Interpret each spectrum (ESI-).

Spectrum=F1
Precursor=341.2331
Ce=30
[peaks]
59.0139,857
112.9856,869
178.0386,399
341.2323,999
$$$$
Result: Ion formula probably C19H33O5-. A better scan would help confirm this. The spectrum may be mixed. Retention time: 1094 s.

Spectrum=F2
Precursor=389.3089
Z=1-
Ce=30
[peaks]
59.0138,999 = C2H3O2-
$$$$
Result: Ion formula probably C22H45O3S-. A better scan would help confirm this. (p = 0.71). Retention time: 1093 s.

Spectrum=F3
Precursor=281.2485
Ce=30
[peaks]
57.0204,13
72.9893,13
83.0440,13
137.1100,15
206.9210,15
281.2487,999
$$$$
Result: Ion formula probably C18H33O2-. A better scan would help confirm this. Retention time: 1094 s.

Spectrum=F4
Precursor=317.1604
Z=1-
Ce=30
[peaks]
57.0348,162 = C3H5O-
59.0138,999 = C2H3O2-
67.9012,131
87.0090,278 = C3H3O3-
87.0457,132 = C4H7O2-
99.0451,348 = C5H7O2-
113.0605,168 = C6H9O2-
225.0859,139
234.9751,142
235.9733,204
239.0966,147
253.2515,119
317.1618,318 = C15H25O7- precursor
$$$$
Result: Ion formula probably C15H25O7-. (p = 0.84). Retention time: 1094 s.

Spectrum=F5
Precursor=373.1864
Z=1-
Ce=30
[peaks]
59.0138,999 = C2H3O2-
61.9884,273
87.0085,238 = C3H3O3-
237.9084,153
373.1864,203 = C18H29O8- precursor
$$$$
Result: Ion formula probably C18H29O8-. (p = 0.85). Retention time: 1095 s.

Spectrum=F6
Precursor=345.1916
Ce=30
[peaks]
57.0348,275 = C3H5O-
59.0104,194
59.0136,999 = C2H3O2-
87.0090,289 = C3H3O3-
155.0384,170
200.2328,215
217.2073,210
235.0386,214
258.9620,192
$$$$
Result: The ion is C17H29O7-. A better scan would help confirm this. (p = 0.94) The spectrum may be mixed. Retention time: 1094 s.

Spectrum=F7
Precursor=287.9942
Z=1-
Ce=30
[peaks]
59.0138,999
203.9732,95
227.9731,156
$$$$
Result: Neutral losses: C2H4O2 to 227.9731. Candidate ion formulas, none certain: C8H8N3O5P2-, score 0.62. The first would be C8H9N3O5P2 as [M-H]-. Under C8H8N3O5P2-: main product ions: 227.9731 C6H4N3O3P2-, 203.9732 C4H4N3O3P2-, 59.0138 C2H3O2-. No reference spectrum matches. Retention time: 1094 s.

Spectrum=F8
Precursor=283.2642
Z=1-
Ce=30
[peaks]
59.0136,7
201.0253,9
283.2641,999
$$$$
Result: The ion is C18H35O2-. Possibly formed in the source. Retention time: 1094 s.

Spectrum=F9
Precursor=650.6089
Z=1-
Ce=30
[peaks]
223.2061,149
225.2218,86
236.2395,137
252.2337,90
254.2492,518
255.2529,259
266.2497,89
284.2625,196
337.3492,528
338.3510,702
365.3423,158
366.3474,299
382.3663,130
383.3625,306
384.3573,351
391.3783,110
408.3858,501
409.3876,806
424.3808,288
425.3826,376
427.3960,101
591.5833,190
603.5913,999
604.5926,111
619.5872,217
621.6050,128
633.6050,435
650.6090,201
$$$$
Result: The ion is C41H80NO4-. Retention time: 1093 s.

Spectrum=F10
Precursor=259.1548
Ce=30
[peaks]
59.0139,583 = C2H3O2-
60.9691,176
87.0084,999 = C3H3O3-
99.0452,242 = C5H7O2-
160.9794,197
259.1531,415 = C13H23O5- precursor
$$$$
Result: Ion C13H23O5-, likely [M-H]- of C13H24O5; structure open. (p = 0.73) The spectrum may be mixed. Retention time: 1093 s.

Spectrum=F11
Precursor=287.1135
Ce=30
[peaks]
59.0138,999 = C2H3O2-
185.9630,72
203.9737,128
227.9733,113
287.1136,66 = C13H19O7- precursor
$$$$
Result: Ion formula probably C13H19O7-. (p = 0.56) The spectrum may be mixed. Retention time: 1093 s.

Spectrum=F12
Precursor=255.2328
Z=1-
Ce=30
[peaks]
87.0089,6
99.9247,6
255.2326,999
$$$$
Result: Ion formula probably C16H31O2-. A better scan would help confirm this. Retention time: 1094 s.

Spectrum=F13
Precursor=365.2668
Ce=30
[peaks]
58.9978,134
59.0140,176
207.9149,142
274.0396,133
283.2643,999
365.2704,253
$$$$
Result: Candidate ion formulas, none certain: C20H36F3O2-, score 0.12. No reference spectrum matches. Retention time: 1093 s.

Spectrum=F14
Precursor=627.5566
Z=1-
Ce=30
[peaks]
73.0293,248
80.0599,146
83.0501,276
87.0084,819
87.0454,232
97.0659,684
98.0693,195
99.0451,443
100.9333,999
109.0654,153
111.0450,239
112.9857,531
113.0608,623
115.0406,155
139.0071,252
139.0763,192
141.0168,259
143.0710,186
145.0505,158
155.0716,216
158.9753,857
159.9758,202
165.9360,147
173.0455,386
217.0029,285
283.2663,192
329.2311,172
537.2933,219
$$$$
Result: Formula: undetermined. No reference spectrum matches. Retention time: 1093 s.

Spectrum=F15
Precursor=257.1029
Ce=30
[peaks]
59.0138,539 = C2H3O2-
87.0086,619 = C3H3O3-
102.0690,373
110.9313,385
153.0928,799 = C9H13O2-
235.8887,463
257.1053,999 = C12H17O6- precursor
$$$$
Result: Ion formula probably C12H17O6-. (p = 0.65) The spectrum may be mixed. Retention time: 1093 s.

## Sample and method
Organism or sample type: Caenorhabditis elegans
MS platform: Thermo Orbitrap ID-X Tribrid
Study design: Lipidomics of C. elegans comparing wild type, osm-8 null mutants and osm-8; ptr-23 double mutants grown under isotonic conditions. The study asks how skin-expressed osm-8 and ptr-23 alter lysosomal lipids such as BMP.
This injection: material: whole worms (day 1 adults); genotype: osm-8(dr170) ptr-23(dr180) double mutant; medium: NGM plates with OP50, 51 mM NaCl; time: day 1 adult; method: negative mode lipidomics, C18
Title: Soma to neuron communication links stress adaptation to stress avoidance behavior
